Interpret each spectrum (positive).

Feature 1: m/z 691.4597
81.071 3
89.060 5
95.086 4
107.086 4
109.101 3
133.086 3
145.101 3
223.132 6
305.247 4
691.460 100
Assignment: Tentatively CCCCCCCCCCCCCC(=O)OCCOCCOCCOCCOCCOCCOCCOCCOCCOCCO or a related isomer (C34H68O12, [M+Na]+). Class: Fatty Acyls. Another ion of the same compound would help confirm this. Eluted at 338 s.
Annotated peaks: 691.460: precursor; 305.247: C20H33O2+; 223.132: C13H19O3+; 145.101: C11H13+; 133.086: C6H13O3+; 109.101: C8H13+; 107.086: C8H11+; 95.086: C7H11+; 89.060: C4H9O2+; 81.071: C6H9+

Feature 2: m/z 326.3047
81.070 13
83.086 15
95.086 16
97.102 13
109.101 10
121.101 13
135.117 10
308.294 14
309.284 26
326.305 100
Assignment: Ion formula C20H40NO2+; adduct and structure open. Eluted at 339 s.
Annotated peaks: 326.305: precursor; 308.294: C20H38NO+ (loss of H2O); 135.117: C10H15+; 121.101: C9H13+; 109.101: C8H13+; 97.102: C7H13+; 95.086: C7H11+; 83.086: C6H11+; 81.070: C6H9+

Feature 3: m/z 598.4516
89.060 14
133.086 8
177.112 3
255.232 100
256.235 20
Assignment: Tentatively CCCCCCCCCCCCCC(=O)OCCOCCOCCOCCOCCOCCOCCOCCO or a related isomer (C30H60O10, [M+NH4]+). Class: Fatty Acyls. Eluted at 339 s.
Chance of each structure for C30H60O10 [M+NH4]+: CCCCCCCCCCCCCC(=O)OCCOCCOCCOCCOCCOCCOCCOCCO (66%); something else (34%)
Annotated peaks: 255.232: C16H31O2+; 133.086: C6H13O3+; 89.060: C4H9O2+

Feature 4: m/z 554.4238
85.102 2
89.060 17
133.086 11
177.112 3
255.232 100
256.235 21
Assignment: Likely CCCCCCCCCCCCCC(=O)OCCOCCOCCOCCOCCOCCOCCO or a close isomer (C28H56O9, [M+NH4]+). Eluted at 339 s.
Chance of each structure for C28H56O9 [M+NH4]+: CCCCCCCCCCCCCC(=O)OCCOCCOCCOCCOCCOCCOCCO (74%); something else (26%)
Annotated peaks: 255.232: C16H31O2+; 133.086: C6H13O3+; 89.060: C4H9O2+

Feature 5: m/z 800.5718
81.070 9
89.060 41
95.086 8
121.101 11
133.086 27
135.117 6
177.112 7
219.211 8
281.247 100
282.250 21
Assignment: Likely formula C40H78O14 ([M+NH4]+, ion C40H82NO14+). Class: Fatty Acyls. Eluted at 339 s.
Chance of each structure for C40H78O14 [M+NH4]+: CCCCCCC=CCCCCCCCC(=O)OCCOCCOCCOCCOCCOCCOCCOCCOCCOCCOCCOCCO (in silico) (13%); CCCCCCC(O)CC=CCCCCCCCC(=O)OCCOCCOCCOCCOCCOCCOCCOCCOCCOCCOCCO (in silico) (4%); something else (83%)
Annotated peaks: 281.247: C18H33O2+; 219.211: C16H27+; 177.112: C8H17O4+; 135.117: C10H15+; 133.086: C6H13O3+; 121.101: C9H13+; 95.086: C7H11+; 89.060: C4H9O2+; 81.070: C6H9+

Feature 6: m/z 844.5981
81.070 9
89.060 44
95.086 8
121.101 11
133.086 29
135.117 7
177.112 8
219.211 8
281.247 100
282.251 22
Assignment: Ion formula probably C42H86NO15+. Eluted at 339 s.
Chance of each structure for C42H82O15 [M+NH4]+: CCCCCCC=CCCCCCCCC(=O)OCCOCCOCCOCCOCCOCCOCCOCCOCCOCCOCCOCCOCCO (in silico) (13%); something else (87%)
Annotated peaks: 281.247: C18H33O2+; 219.211: C16H27+; 177.112: C8H17O4+; 135.117: C10H15+; 133.086: C6H13O3+; 121.101: C9H13+; 95.086: C7H11+; 89.060: C4H9O2+; 81.070: C6H9+

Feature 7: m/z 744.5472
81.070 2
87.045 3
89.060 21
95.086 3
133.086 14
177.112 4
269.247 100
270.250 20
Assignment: Likely formula C37H74O13 ([M+NH4]+, ion C37H78NO13+). Eluted at 340 s.
Chance of each structure for C37H74O13 [M+NH4]+: CCCCCCCCCCCCCCC(=O)OCCOCCOCCOCCOCCOCCOCCOCCOCCOCCOCCO (in silico) (19%); something else (81%)
Annotated peaks: 269.247: C17H33O2+; 177.112: C8H17O4+; 133.086: C6H13O3+; 89.060: C4H9O2+

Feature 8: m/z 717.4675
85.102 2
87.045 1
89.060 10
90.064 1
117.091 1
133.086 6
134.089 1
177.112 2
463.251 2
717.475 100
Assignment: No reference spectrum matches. No confident formula. Fragments with one fitting formula: 117.091 C6H13O2+, 89.060 C4H9O2+, 87.045 C4H7O2+, 85.102 C6H13+. Often a marker: 89.060 (polyethylene glycol unit); isomers are possible. Eluted at 340 s.

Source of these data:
Organism or sample type: Homo sapiens
MS platform: Q Exactive
Study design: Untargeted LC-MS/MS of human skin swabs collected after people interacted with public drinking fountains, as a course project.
Material: skin swab
Data set: Wide MS Course Group 5 Person 1 through 2
Repository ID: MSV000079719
